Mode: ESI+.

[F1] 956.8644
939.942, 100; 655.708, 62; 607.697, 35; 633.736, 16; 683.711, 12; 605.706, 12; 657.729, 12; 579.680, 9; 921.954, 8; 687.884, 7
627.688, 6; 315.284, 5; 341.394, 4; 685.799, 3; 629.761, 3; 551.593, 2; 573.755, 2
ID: Best ion formula, uncertain: C61H114NO6+. It comes off at 72.5 min.

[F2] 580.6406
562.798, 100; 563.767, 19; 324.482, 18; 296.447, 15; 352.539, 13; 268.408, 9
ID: Likely inorganic or metal-containing ion. A better scan would help confirm this. It comes off at 71.1 min.

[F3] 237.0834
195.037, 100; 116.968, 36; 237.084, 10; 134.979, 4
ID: Probably not a sample metabolite as such: calcium adduct ion, CaC8H21O3S+. It comes off at 73.5 min.

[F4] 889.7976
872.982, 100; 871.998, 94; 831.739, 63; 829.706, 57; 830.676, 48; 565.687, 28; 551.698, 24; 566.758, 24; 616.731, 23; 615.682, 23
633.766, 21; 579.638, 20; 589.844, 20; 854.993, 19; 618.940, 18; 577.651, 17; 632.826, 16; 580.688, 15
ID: Best ion formula, uncertain: C55H105N2O6+. This ion alone may not settle the call. It comes off at 70.8 min.

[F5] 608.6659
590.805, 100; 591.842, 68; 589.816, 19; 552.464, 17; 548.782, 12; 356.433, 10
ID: Likely inorganic or metal-containing ion. It comes off at 71.3 min.

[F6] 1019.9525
1019.950, 100 = C72H123O2+ precursor; 369.352, 22 = C27H45+; 737.698, 14 = C54H89+; 95.085, 8 = C7H11+; 689.622, 8 = C48H81O2+; 161.133, 8 = C12H17+; 135.117, 8 = C10H15+; 147.117, 8 = C11H15+; 109.101, 7 = C8H13+; 697.667, 7 = C51H85+
149.133, 6 = C11H17+; 123.117, 6 = C9H15+; 121.101, 5 = C9H13+; 743.674, 5 = C52H87O2+; 649.588, 4; 757.691, 4 = C53H89O2+; 328.959, 4; 287.274, 4 = C21H35+
ID: Best ion formula, uncertain: C72H123O2+. It comes off at 73.4 min.
Structure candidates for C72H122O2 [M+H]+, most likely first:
CC(C)CCCC(C)C1CCC2C3CC=C4CC(CCCCCCCCC=CCCCCCCCC(=O)OC5CCC6(C)C(=CCC7C6CCC6(C)C(C(C)CCCC(C)C)CCC76)C5)CCC4(C)C3CCC12C, p=0.38
none of these, p=0.62

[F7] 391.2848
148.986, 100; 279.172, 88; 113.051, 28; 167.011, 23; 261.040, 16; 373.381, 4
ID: Best ion formula, uncertain: C24H39O4+. A better scan would help confirm this. Some main peaks are unassigned, so the spectrum may be mixed. It comes off at 70.4 min.

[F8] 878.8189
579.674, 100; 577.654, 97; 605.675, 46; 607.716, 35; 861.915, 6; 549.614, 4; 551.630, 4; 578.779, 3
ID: Best ion formula, uncertain: C55H108NO6+. It comes off at 72.3 min.

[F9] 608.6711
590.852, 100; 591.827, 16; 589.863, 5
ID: Best ion formula, uncertain: C41H86NO+. It comes off at 72.5 min.

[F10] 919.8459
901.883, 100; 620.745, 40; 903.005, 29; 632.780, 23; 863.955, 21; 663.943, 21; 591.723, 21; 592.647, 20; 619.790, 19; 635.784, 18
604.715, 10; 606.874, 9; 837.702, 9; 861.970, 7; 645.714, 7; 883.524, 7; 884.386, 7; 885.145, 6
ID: Best ion formula, uncertain: C57H111N2O6+. This ion alone may not settle the call. It comes off at 72.1 min.

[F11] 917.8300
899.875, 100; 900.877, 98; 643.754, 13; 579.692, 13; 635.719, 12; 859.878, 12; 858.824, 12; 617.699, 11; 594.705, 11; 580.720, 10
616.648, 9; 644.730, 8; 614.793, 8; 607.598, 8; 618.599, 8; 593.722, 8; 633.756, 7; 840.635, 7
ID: Best ion formula, uncertain: C57H109N2O6+. This ion alone may not settle the call. Some main peaks are unassigned, so the spectrum may be mixed. It comes off at 71.5 min.

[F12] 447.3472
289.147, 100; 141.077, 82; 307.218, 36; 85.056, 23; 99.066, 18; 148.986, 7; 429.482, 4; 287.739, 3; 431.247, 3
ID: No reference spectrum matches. No confident formula. Fragments with one fitting formula: 141.077 C5H9N4O+, 99.066 C3H7N4+. It comes off at 72.6 min.

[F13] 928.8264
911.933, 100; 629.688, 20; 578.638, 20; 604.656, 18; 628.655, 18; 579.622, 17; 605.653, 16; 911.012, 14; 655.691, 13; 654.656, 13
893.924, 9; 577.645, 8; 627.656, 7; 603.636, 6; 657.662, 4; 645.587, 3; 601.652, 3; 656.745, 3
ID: Best ion formula, uncertain: C59H108NO6+. The selected precursor is its M+2 isotope peak. It comes off at 71.2 min.

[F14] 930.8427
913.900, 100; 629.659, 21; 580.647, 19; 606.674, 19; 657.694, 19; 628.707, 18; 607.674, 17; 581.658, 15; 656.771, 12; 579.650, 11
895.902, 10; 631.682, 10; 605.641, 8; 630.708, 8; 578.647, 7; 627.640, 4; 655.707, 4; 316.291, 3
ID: Best ion formula, uncertain: C59H110NO6+. The selected precursor is its M+2 isotope peak. It comes off at 71.9 min.

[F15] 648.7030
648.703, 100 = C44H90NO+ precursor; 340.359, 29 = C22H46NO+; 341.362, 5; 322.348, 1; 354.375, 1; 630.696, 1
ID: Tentatively N-docosyldocosanamide, CCCCCCCCCCCCCCCCCCCCCCNC(=O)CCCCCCCCCCCCCCCCCCCCC or a related isomer (C44H89NO, [M+H]+). It comes off at 70.6 min.
Structure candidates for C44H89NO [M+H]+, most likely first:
N-docosyldocosanamide, CCCCCCCCCCCCCCCCCCCCCCNC(=O)CCCCCCCCCCCCCCCCCCCCC, p=0.51
none of these, p=0.49

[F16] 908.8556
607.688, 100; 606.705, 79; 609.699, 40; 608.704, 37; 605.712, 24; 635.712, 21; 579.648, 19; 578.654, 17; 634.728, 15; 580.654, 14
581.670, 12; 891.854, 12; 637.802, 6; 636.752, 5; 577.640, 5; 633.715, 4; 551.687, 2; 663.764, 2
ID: Best ion formula, uncertain: C57H112NO6+. The selected precursor is its M+2 isotope peak. It comes off at 72.8 min.

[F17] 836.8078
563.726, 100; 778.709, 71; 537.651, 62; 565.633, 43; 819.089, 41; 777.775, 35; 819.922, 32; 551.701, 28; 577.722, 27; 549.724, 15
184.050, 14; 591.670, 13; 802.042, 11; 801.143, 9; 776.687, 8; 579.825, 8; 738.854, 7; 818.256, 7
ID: Best ion formula, uncertain: C53H106NO5+. It comes off at 72.6 min.

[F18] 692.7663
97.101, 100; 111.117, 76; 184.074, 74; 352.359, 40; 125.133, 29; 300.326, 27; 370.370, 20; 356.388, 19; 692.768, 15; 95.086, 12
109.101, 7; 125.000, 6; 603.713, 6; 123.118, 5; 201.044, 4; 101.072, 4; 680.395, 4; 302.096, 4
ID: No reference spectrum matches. No confident formula. Fragments with one fitting formula: 125.133 C9H17+, 123.118 C9H15+, 111.117 C8H15+, 109.101 C8H13+, 97.101 C7H13+, 95.086 C7H11+. It comes off at 71.4 min.

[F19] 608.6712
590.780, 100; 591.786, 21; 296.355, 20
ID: Best ion formula, uncertain: C41H86NO+. It comes off at 73.5 min.

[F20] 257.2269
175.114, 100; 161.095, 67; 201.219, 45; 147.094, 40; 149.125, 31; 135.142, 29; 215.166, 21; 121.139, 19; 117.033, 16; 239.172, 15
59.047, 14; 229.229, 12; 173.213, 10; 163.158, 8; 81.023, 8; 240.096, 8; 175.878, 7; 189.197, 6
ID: Ion formula C19H29+; adduct and structure open. A better scan would help confirm this. Some main peaks are unassigned, so the spectrum may be mixed. It comes off at 73.5 min.

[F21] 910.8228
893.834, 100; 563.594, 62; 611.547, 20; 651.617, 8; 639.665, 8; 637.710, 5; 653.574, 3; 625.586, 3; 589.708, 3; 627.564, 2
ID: Best ion formula, uncertain: C59H108NO5+. This ion alone may not settle the call. Some main peaks are unassigned, so the spectrum may be mixed. It comes off at 71.9 min.

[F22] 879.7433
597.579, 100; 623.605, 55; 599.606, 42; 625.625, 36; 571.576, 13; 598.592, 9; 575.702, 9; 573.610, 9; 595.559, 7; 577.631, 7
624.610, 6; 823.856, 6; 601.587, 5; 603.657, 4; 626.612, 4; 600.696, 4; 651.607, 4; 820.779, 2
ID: Ion formula C55H100NaO6+; adduct and structure open. A better scan would help confirm this. It comes off at 70.9 min.

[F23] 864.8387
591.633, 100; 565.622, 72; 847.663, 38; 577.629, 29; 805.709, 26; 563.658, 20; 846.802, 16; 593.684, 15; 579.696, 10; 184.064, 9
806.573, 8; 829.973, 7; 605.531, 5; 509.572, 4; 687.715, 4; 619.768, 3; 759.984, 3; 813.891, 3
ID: Best ion formula, uncertain: C55H110NO5+. It comes off at 73.2 min.

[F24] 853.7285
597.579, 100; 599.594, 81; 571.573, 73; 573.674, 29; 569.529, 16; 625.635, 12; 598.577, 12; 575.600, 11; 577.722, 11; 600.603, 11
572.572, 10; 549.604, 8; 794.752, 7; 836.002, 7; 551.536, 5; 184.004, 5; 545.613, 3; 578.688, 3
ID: Best ion formula, uncertain: C53H98NaO6+. A better scan would help confirm this. It comes off at 70.9 min.

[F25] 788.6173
183.992, 100 = C7H5O4P+•; 770.926, 14; 769.945, 6; 184.933, 5; 552.766, 3
ID: Best ion formula, uncertain: C44H87NO8P+. A better scan would help confirm this. It comes off at 72.0 min.

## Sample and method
Species: Homo sapiens
Mass spectrometer: LTQ Orbitrap Velos
Treatment: icMERS-CoV infection
Time: 48 h
Material: primary lung fibroblasts
Method: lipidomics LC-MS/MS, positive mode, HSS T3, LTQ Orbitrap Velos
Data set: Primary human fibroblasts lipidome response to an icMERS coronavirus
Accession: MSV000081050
